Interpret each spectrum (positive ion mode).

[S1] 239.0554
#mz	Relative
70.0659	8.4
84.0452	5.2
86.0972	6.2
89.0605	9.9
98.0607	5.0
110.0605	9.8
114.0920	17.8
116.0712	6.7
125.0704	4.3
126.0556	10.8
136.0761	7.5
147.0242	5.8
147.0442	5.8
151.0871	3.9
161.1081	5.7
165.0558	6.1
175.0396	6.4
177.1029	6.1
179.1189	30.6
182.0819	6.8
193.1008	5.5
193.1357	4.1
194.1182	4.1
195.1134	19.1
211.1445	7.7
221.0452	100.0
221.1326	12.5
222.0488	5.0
Likely formula C11H10O6 ([M+H]+, ion C11H11O6+). (p = 0.84). Observed at 462 s.
Peaks:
- m/z 147.0442 C9H7O2+ loss of C2H4O4
- m/z 165.0558 C9H9O3+ loss of C2H2O3
- m/z 175.0396 C10H7O3+ loss of CH2O2 + H2O
- m/z 221.0452 C11H9O5+ loss of H2O

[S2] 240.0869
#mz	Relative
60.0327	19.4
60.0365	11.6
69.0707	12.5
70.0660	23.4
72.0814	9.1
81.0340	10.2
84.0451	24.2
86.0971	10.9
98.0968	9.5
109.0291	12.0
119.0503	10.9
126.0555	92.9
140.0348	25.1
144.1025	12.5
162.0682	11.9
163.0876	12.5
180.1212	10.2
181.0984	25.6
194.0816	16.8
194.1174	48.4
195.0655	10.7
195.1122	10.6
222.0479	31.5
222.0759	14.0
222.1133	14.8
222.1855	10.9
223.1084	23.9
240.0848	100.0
Ion formula probably C11H14NO5+. Observed at 463 s.

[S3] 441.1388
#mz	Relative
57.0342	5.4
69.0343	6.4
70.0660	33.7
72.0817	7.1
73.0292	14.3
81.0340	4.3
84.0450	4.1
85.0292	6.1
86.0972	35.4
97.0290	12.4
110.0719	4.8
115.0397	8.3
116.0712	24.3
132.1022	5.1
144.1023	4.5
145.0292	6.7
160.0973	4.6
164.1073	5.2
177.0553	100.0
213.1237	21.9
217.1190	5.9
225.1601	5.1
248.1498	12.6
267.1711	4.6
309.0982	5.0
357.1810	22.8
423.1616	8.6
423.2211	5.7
Small ions: 164.1073 C10H14NO+, 132.1022 C6H14NO2+, 116.0712 C5H10NO2+, 115.0397 C5H7O3+, 97.0290 C5H5O2+, 86.0972 C5H12N+, 85.0292 C4H5O2+, 73.0292 C3H5O2+, 70.0660 C4H8N+, 69.0343 C4H5O+, 57.0342 C3H5O+. Candidate ion formulas, none certain: C17H27N2NaO8P+ (89% of fragment height). Observed at 463 s.

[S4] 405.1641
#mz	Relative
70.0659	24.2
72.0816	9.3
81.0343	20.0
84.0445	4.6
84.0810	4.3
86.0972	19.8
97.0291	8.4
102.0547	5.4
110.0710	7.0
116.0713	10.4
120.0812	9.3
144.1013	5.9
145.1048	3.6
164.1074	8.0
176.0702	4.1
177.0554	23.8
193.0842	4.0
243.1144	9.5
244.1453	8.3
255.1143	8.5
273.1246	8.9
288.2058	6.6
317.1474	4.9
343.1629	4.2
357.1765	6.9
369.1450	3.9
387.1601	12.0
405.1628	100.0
Losses from the precursor: 2 H2O to 369.1450. Small ions: 164.1074 C10H14NO+, 120.0812 C8H10N+, 116.0713 C5H10NO2+, 97.0291 C5H5O2+, 86.0972 C5H12N+, 84.0810 C5H10N+, 84.0445 C4H6NO+, 81.0343 C5H5O+, 72.0816 C4H10N+, 70.0659 C4H8N+. Observed at 463 s.

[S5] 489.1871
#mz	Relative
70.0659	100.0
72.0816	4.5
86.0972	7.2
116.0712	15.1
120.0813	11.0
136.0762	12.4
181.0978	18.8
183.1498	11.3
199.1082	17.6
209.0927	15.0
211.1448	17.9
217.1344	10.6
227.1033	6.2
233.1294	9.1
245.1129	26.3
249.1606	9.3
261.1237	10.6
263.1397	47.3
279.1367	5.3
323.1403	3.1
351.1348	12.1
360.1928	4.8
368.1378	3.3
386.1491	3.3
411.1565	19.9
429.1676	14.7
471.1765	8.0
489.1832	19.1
Losses from the precursor: C2H4O2 to 429.1676. Small ions: 136.0762 C8H10NO+, 120.0813 C8H10N+, 116.0712 C5H10NO2+, 86.0972 C5H12N+, 70.0659 C4H8N+. Candidate ion formulas, none certain: C24H29N2O9+ (90% of fragment height). Observed at 463 s.

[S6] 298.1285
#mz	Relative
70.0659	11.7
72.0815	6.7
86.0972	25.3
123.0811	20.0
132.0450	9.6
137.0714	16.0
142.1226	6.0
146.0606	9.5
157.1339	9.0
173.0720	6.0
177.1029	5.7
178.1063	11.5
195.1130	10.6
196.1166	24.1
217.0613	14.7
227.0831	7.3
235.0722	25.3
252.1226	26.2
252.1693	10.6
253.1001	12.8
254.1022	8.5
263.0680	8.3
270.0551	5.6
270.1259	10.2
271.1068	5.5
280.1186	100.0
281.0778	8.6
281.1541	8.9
Ion formula probably C14H20NO6+. Observed at 463 s.

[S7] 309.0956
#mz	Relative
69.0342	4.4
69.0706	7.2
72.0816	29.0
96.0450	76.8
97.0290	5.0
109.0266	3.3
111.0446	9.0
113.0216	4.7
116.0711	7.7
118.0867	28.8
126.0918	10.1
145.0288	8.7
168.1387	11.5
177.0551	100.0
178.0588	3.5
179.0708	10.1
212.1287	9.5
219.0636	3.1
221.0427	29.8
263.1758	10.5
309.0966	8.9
Ion formula probably C15H17O7+. A better scan would help confirm this. Observed at 463 s.

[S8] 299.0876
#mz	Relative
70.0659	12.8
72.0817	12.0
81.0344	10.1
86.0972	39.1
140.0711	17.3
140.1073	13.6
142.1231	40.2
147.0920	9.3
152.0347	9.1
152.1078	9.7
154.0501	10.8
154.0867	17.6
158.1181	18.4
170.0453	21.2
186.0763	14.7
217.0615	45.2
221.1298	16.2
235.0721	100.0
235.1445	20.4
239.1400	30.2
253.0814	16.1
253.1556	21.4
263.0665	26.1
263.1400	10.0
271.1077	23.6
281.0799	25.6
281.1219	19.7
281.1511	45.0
Ion formula probably C12H15N2O7+. Observed at 463 s.

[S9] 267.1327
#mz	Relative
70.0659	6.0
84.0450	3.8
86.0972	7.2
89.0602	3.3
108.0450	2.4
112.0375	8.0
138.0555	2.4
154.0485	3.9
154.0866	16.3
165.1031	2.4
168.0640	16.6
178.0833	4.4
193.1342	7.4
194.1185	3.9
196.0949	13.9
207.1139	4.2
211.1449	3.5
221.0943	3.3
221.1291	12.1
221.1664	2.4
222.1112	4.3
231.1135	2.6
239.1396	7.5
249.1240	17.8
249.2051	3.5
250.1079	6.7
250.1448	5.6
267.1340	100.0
Losses from the precursor: H2O to 249.1240, CO to 239.1396, CH2O2 to 221.1291, C2H2O3 to 193.1342. Small ions: 154.0866 C8H12NO2+, 138.0555 C7H8NO2+, 108.0450 C6H6NO+, 89.0602 C4H9O2+, 86.0972 C5H12N+, 84.0450 C4H6NO+, 70.0659 C4H8N+. Observed at 463 s.

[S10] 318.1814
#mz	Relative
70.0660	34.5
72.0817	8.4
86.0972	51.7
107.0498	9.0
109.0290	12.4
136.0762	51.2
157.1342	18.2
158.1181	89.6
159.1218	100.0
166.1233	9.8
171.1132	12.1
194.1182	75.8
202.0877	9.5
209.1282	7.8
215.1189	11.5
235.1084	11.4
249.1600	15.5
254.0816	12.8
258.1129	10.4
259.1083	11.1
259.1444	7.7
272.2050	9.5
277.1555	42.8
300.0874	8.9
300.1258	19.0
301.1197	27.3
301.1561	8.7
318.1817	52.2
Ion formula probably C17H24N3O3+. This ion alone may not settle the call. (p = 0.71). Observed at 463 s.
Peaks:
- m/z 70.0660 C4H8N+
- m/z 72.0817 C4H10N+
- m/z 86.0972 C5H12N+
- m/z 107.0498 C7H7O+
- m/z 109.0290 C6H5O2+
- m/z 136.0762 C8H10NO+
- m/z 157.1342 C8H17N2O+
- m/z 158.1181 C8H16NO2+
- m/z 166.1233 C10H16NO+
- m/z 171.1132 C8H15N2O2+
- m/z 194.1182 C11H16NO2+
- m/z 202.0877 C12H12NO2+
- m/z 215.1189 C13H15N2O+
- m/z 235.1084 C12H15N2O3+ loss of C5H9N
- m/z 249.1600 C14H21N2O2+ loss of C3H3NO
- m/z 258.1129 C15H16NO3+ loss of C2H8N2
- m/z 259.1083 C14H15N2O3+ loss of C3H9N
- m/z 259.1444 C15H19N2O2+ loss of C2H5NO
- m/z 277.1555 C15H21N2O3+ loss of C2H3N
- m/z 301.1561 C17H21N2O3+ loss of NH3
- m/z 318.1817 precursor

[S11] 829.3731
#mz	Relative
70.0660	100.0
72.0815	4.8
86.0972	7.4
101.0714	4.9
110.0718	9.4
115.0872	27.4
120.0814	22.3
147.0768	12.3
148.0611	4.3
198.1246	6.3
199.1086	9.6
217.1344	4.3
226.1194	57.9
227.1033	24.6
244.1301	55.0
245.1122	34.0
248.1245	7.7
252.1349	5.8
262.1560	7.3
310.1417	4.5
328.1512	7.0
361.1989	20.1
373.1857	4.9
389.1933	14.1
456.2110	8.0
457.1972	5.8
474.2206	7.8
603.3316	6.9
Ion formula probably C38H53N8O13+. (p = 0.56). Observed at 463 s.
Peaks:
- m/z 70.0660 C4H8N+
- m/z 72.0815 C4H10N+
- m/z 86.0972 C5H12N+
- m/z 101.0714 C4H9N2O+
- m/z 110.0718 C5H8N3+
- m/z 115.0872 C5H11N2O+
- m/z 120.0814 C8H10N+
- m/z 147.0768 C5H11N2O3+
- m/z 148.0611 C5H10NO4+
- m/z 198.1246 C9H16N3O2+
- m/z 199.1086 C9H15N2O3+
- m/z 217.1344 C13H17N2O+
- m/z 226.1194 C10H16N3O3+
- m/z 227.1033 C10H15N2O4+
- m/z 244.1301 C10H18N3O4+
- m/z 248.1245 C9H18N3O5+
- m/z 252.1349 C12H18N3O3+
- m/z 262.1560 C14H20N3O2+
- m/z 328.1512 C14H22N3O6+
- m/z 373.1857 C14H25N6O6+
- m/z 389.1933 C17H29N2O8+
- m/z 457.1972 C20H25N8O5+

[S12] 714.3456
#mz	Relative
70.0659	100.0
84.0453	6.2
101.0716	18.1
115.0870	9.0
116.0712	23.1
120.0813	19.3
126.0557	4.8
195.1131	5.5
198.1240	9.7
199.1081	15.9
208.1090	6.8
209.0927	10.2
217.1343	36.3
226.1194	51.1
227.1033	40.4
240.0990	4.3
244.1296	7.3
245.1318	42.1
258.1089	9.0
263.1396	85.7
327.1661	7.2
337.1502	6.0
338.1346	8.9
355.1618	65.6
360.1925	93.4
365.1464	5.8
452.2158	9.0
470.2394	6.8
Ion formula probably C34H48N7O10+. (p = 0.51). Observed at 464 s.
Peaks:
- m/z 70.0659 C4H8N+
- m/z 84.0453 C4H6NO+
- m/z 101.0716 C4H9N2O+
- m/z 115.0870 C5H11N2O+
- m/z 116.0712 C5H10NO2+
- m/z 120.0813 C8H10N+
- m/z 126.0557 C6H8NO2+
- m/z 195.1131 C10H15N2O2+
- m/z 198.1240 C9H16N3O2+
- m/z 199.1081 C9H15N2O3+
- m/z 208.1090 C10H14N3O2+
- m/z 209.0927 C10H13N2O3+
- m/z 217.1343 C13H17N2O+
- m/z 226.1194 C10H16N3O3+
- m/z 227.1033 C10H15N2O4+
- m/z 240.0990 C10H14N3O4+
- m/z 244.1296 C10H18N3O4+
- m/z 258.1089 C10H16N3O5+
- m/z 263.1396 C14H19N2O3+
- m/z 327.1661 C13H27O9+
- m/z 337.1502 C14H25O9+
- m/z 360.1925 C19H26N3O4+
- m/z 452.2158 C20H30N5O7+

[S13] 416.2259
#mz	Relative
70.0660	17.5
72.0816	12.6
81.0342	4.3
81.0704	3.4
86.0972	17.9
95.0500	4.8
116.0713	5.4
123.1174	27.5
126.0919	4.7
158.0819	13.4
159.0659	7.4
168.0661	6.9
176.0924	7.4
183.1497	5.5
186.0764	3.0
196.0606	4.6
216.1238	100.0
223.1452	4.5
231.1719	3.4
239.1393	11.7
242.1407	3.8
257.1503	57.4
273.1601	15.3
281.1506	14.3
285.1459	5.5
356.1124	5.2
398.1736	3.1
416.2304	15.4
Small ions: 168.0661 C8H10NO3+, 159.0659 C7H11O4+, 158.0819 C7H12NO3+, 123.1174 C9H15+, 116.0713 C5H10NO2+, 86.0972 C5H12N+, 72.0816 C4H10N+, 70.0660 C4H8N+. Observed at 464 s.

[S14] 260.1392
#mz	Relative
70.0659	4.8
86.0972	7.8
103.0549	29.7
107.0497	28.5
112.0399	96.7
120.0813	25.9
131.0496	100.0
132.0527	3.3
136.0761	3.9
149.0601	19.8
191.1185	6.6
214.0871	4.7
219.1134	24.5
Ion formula probably C14H18N3O2+. (p = 0.82). Observed at 464 s.
Peaks:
- m/z 70.0659 C4H8N+
- m/z 86.0972 C5H12N+
- m/z 103.0549 C8H7+
- m/z 107.0497 C7H7O+
- m/z 112.0399 C5H6NO2+
- m/z 120.0813 C8H10N+
- m/z 131.0496 C9H7O+
- m/z 149.0601 C9H9O2+
- m/z 191.1185 C11H15N2O+ loss of C3H3NO
- m/z 214.0871 C13H12NO2+ loss of CH6N2
- m/z 219.1134 C12H15N2O2+ loss of C2H3N

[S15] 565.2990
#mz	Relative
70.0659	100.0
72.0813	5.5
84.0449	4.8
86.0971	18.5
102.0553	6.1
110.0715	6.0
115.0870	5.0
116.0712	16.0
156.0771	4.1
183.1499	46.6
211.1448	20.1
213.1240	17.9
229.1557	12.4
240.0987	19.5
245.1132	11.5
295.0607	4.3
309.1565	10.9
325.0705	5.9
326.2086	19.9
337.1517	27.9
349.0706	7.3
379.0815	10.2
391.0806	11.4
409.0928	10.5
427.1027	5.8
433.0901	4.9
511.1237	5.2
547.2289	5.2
Small ions: 116.0712 C5H10NO2+, 115.0870 C5H11N2O+, 110.0715 C5H8N3+, 102.0553 C4H8NO2+, 86.0971 C5H12N+, 72.0813 C4H10N+, 70.0659 C4H8N+. Observed at 464 s.

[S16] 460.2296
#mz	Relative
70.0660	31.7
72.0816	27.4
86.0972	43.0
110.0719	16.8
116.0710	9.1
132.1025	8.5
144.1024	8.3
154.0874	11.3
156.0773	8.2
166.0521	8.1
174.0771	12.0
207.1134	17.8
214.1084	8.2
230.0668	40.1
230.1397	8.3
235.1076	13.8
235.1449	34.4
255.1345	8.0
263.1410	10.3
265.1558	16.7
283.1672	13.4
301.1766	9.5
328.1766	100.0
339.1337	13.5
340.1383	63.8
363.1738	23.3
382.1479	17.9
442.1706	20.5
Small ions: 174.0771 C7H12NO4+, 156.0773 C6H10N3O2+, 154.0874 C8H12NO2+, 144.1024 C7H14NO2+, 132.1025 C6H14NO2+, 116.0710 C5H10NO2+, 110.0719 C5H8N3+, 86.0972 C5H12N+, 72.0816 C4H10N+, 70.0660 C4H8N+. Observed at 464 s.

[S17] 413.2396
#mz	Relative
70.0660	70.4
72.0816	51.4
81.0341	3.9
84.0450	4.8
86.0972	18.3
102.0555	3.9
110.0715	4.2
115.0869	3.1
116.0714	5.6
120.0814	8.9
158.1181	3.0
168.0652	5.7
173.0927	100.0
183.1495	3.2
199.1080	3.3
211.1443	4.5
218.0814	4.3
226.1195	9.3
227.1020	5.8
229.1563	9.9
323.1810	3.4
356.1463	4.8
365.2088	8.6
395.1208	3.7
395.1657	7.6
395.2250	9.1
Small ions: 173.0927 C7H13N2O3+, 120.0814 C8H10N+, 116.0714 C5H10NO2+, 86.0972 C5H12N+, 72.0816 C4H10N+, 70.0660 C4H8N+. Candidate ion formulas, none certain: C19H33N4O6+ (85% of fragment height). Observed at 464 s.

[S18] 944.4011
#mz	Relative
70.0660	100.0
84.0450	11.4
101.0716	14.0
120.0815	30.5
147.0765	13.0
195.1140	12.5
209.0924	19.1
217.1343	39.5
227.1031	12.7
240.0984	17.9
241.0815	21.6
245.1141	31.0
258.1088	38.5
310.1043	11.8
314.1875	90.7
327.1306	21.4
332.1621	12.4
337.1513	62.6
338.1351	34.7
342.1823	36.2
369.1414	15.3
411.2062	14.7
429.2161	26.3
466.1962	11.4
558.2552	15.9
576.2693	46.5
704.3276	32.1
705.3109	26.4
Small ions: 147.0765 C5H11N2O3+, 120.0815 C8H10N+, 101.0716 C4H9N2O+, 84.0450 C4H6NO+, 70.0660 C4H8N+. Observed at 464 s.

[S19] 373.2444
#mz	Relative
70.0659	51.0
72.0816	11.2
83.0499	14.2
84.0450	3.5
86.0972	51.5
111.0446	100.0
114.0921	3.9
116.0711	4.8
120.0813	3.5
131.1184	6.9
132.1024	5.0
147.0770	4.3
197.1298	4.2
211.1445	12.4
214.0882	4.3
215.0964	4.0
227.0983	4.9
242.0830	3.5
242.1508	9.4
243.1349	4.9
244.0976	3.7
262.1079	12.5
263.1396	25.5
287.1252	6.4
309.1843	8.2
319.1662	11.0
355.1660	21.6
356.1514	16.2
Ion formula probably C17H33N4O5+. This ion alone may not settle the call. (p = 0.71). Observed at 464 s.
Peaks:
- m/z 70.0659 C4H8N+
- m/z 72.0816 C4H10N+
- m/z 83.0499 C5H7O+
- m/z 86.0972 C5H12N+
- m/z 111.0446 C6H7O2+
- m/z 116.0711 C5H10NO2+
- m/z 131.1184 C6H15N2O+
- m/z 132.1024 C6H14NO2+
- m/z 147.0770 C5H11N2O3+
- m/z 197.1298 C10H17N2O2+
- m/z 211.1445 C11H19N2O2+
- m/z 242.1508 C11H20N3O3+
- m/z 243.1349 C11H19N2O4+
- m/z 263.1396 C14H19N2O3+

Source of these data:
Source given for the study: cereal vinegar sediment (food)
Mass spectrometer: Q Exactive HF-X
Run details: method: positive mode, HSS T3, Q Exactive HF-X; extract: 80% methanol; material: cereal vinegar sediment
Project: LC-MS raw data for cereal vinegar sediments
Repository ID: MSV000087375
